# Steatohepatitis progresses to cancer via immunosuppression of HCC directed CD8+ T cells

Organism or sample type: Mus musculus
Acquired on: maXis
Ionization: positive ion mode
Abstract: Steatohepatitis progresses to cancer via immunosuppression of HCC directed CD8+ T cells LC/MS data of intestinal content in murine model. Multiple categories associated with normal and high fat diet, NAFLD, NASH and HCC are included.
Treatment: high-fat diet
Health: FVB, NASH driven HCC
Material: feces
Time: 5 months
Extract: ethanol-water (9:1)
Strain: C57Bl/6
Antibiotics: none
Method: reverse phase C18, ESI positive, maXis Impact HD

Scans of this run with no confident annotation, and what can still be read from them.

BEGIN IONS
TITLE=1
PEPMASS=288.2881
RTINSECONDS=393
81.0691 8 C6H9+
82.0765 4
84.9613 5
95.0684 5
95.0871 4
96.0896 4
106.0688 5
117.0688 4
157.0988 5
161.0569 6
165.1648 4
166.0907 5
179.1784 5
196.0750 5
203.1039 4
214.1048 6
215.0755 4
217.1115 4
219.1390 4
227.0659 5
229.1680 4
240.2712 7
251.2002 7
252.2680 9 C17H34N+ (2 H2O lost)
257.0807 4
267.1393 4
268.2604 24
269.2646 10
270.2442 7
270.2779 53 C17H36NO+ (H2O lost)
271.2722 4
272.2272 5
272.2747 4
277.1474 4
281.1071 5
288.2883 100 precursor
END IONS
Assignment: Tentative composition C17H38NO2+. (p = 0.85)

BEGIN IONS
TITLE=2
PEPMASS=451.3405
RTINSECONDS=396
81.0690 4 C6H9+
119.0849 5 C9H11+
133.1006 4
144.0915 4
148.1225 5
149.1023 4
149.1315 8 C11H17+
161.1311 10 C12H17+
163.1452 4
171.1105 4
173.1270 5
175.1510 7
189.1266 4
195.0827 3
201.1623 7 C15H21+
211.1395 4
215.1804 10 C16H23+
216.1809 5
237.1646 3
251.1662 8
253.1790 5 C15H25O3+
257.2181 4
315.2303 3
319.2256 4 C20H31O3+
333.2361 6
397.3073 7 C27H41O2+ (3 H2O lost)
415.3190 100 C27H43O3+ (2 H2O lost)
416.3196 18
417.3214 5
431.3219 5
432.3380 4
433.2621 4
433.3322 6 C27H45O4+ (H2O lost)
441.2677 4
449.2456 6
449.2904 10
END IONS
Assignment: Likely formula C27H46O5 ([M+H]+, ion C27H47O5+). (p = 0.78)

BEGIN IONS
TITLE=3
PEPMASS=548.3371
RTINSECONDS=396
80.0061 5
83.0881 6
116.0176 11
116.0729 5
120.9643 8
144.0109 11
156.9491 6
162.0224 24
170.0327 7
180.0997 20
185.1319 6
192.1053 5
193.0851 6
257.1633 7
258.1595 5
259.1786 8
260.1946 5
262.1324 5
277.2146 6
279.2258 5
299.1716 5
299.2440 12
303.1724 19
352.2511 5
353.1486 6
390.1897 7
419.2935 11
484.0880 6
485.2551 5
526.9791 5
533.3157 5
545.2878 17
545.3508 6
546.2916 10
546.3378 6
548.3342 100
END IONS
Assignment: Neutral losses: C5H7NO3 to 419.2935.

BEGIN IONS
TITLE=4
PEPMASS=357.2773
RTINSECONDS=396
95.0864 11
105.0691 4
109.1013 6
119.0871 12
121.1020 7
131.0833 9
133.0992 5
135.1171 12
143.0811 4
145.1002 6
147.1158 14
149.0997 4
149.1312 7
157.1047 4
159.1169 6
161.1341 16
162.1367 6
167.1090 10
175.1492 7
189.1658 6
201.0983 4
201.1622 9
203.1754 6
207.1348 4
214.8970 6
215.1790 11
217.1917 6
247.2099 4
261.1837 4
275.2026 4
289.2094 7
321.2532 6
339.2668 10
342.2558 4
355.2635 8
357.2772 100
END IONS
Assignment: The ion is C24H37O2+.

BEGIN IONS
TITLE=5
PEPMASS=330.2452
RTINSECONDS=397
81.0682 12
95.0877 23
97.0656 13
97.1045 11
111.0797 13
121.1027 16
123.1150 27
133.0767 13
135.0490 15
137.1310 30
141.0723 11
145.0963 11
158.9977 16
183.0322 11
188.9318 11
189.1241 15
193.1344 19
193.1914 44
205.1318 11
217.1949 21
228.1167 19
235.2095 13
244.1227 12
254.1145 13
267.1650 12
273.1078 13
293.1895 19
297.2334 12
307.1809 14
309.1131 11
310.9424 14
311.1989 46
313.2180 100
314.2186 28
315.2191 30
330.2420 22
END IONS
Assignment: Tentative composition C18H36NO2S+. A better scan would help confirm this. Some main peaks are unassigned, so the spectrum may be mixed.

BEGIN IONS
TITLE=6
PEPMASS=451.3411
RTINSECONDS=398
95.0860 10 C7H11+
96.0890 6
109.1073 7
119.0826 7
121.0992 11
123.1151 7 C9H15+
143.0843 7 C11H11+
147.1142 10
149.1319 10 C11H17+
152.0397 6
163.1527 8
175.1391 7
193.1260 8
199.1460 6 C15H19+
201.1237 6
216.1102 6
239.1542 6
243.2092 10 C18H27+
257.2316 11
265.1729 7
267.1942 6 C16H27O3+
305.2402 7
319.2264 6 C20H31O3+
357.2743 9 C24H37O2+ (C3H10O3 lost)
358.2842 6
397.3120 15 C27H41O2+ (3 H2O lost)
405.2026 6
413.2326 6
413.3103 6
415.3208 100 C27H43O3+ (2 H2O lost)
416.3248 18
421.7845 7
422.2773 6
433.3428 13
449.2428 17
449.2868 13
END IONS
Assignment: Tentative composition C27H47O5+. (p = 0.84)

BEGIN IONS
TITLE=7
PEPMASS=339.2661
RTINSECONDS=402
84.0838 3
107.0852 4 C8H11+
119.0890 4
137.1324 4 C10H17+
143.0840 4 C11H11+
145.1013 8 C11H13+
159.0045 3
159.1165 5 C12H15+
161.1312 8 C12H17+
162.1359 3
173.1317 10 C13H17+
187.1464 3 C14H19+
189.1675 4
205.1497 4
209.1529 3
211.1408 4
213.1637 17 C16H21+
227.1730 7
234.1070 4
239.1753 5
241.1931 6 C18H25+ (C6H10O lost)
243.1752 8 C17H23O+ (C7H12 lost)
253.2010 3
257.1924 7
265.1764 5
265.1975 7
267.2170 5
273.2204 3 C19H29O+ (C5H6 lost)
279.1762 3
281.2219 3
283.2070 7 C20H27O+ (C4H8 lost)
319.2443 5
321.2557 52 C24H33+ (H2O lost)
322.2594 14
337.2475 9
339.2687 100 precursor
END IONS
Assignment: Tentative composition C24H35O+. A better scan would help confirm this. (p = 0.80)

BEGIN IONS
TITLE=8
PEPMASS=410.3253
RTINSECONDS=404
133.0996 3
135.1173 4 C10H15+
195.1373 3
243.2095 5
337.2509 3
339.2700 6
355.2610 7
357.2779 100 C24H37O2+ (2 H2O + NH3 lost)
358.2812 15
359.2839 4
373.2703 7
375.2892 9 C24H39O3+ (H2O + NH3 lost)
408.2522 5
408.3090 10
410.3245 13 precursor
END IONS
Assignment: Likely ChenoDeoxyCholic acid, CC(CCC(=O)O)C1CCC2C3C(O)CC4CC(O)CCC4(C)C3CCC12C or a close isomer (C24H40O4, [M+NH4]+). Likely class: Steroids and steroid derivatives. (p = 0.84).
Structure candidates for C24H40O4 [M+NH4]+, most likely first: Deoxycholic acid, CC(CCC(=O)O)C1CCC2C3CCC4CC(O)CCC4(C)C3CC(O)C12C (0.30); ChenoDeoxyCholic acid, CC(CCC(=O)O)C1CCC2C3C(O)CC4CC(O)CCC4(C)C3CCC12C (0.09); Hyodeoxycholic acid, CC(CCC(=O)O)C1CCC2C3CC(O)C4CC(O)CCC4(C)C3CCC12C (0.09); CC(CCC(=O)O)C1CCC2C3CCC4CC(O)CCC4(C)C3C(O)CC12C (0.05); none of these (0.47)

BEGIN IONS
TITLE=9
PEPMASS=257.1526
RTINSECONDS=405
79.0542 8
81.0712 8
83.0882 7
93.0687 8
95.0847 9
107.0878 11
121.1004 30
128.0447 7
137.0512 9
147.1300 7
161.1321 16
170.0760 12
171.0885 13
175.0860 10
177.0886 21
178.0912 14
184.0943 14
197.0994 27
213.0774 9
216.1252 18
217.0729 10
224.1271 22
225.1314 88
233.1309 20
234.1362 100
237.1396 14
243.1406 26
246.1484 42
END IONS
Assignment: Fragments with one fitting formula: 161.1321 C12H17+, 79.0542 C6H7+.

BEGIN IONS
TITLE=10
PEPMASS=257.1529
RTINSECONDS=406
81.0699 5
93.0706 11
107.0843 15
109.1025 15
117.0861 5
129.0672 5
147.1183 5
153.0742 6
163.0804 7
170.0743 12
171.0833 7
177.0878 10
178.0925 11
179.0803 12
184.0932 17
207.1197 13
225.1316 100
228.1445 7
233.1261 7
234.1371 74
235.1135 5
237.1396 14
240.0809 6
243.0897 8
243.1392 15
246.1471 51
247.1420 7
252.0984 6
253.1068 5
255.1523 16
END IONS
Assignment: Fragments with one fitting formula: 93.0706 C7H9+, 81.0699 C6H9+.

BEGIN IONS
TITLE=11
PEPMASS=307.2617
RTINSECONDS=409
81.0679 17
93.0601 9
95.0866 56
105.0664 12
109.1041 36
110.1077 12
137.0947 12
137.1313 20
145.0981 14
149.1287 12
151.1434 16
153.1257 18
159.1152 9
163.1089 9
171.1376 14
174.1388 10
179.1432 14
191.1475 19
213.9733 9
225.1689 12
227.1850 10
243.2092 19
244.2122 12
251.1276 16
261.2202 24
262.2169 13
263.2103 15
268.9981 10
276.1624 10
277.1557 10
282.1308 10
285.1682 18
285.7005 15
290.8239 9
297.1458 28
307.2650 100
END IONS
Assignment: The ion is C20H35O2+.

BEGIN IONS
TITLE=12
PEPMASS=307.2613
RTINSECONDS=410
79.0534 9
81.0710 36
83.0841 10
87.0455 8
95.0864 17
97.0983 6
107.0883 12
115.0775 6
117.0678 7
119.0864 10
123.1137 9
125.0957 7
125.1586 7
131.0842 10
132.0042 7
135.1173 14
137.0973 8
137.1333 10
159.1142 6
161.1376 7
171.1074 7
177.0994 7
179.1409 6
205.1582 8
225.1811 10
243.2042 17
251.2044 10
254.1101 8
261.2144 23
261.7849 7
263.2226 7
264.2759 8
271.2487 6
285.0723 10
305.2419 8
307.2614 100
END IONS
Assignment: Tentative composition C20H35O2+.

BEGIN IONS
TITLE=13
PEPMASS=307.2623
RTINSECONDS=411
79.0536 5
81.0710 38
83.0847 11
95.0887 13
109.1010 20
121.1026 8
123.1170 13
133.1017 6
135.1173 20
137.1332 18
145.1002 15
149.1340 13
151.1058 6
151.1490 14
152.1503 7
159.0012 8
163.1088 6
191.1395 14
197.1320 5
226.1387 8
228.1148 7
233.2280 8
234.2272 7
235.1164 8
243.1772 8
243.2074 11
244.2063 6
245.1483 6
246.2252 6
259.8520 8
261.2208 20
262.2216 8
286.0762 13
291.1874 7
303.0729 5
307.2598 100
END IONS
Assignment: The ion is C20H35O2+.

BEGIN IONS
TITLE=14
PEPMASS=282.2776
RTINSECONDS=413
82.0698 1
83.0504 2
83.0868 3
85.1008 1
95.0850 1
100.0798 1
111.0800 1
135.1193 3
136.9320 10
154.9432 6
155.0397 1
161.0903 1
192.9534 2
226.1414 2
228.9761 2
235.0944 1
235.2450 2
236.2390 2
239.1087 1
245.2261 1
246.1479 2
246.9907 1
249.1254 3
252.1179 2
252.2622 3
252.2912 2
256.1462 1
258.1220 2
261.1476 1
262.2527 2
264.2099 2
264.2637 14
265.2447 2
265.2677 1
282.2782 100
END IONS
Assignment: Tentative composition C18H36NO+.

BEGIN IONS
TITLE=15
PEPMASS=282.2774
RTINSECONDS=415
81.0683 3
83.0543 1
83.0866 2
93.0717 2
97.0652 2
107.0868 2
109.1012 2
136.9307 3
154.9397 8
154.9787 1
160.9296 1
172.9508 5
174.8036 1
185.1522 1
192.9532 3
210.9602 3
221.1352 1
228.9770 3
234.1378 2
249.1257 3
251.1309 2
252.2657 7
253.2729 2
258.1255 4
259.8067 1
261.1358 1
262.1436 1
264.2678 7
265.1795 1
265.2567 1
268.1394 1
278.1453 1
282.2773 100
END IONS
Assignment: Tentative composition C18H36NO+.

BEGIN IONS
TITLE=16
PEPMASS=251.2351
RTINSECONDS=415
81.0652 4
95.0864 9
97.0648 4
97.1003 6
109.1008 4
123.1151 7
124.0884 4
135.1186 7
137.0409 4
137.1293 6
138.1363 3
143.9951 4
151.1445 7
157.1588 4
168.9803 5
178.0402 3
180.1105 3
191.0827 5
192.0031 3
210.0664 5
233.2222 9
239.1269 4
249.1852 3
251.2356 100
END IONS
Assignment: The ion is C17H31O+.
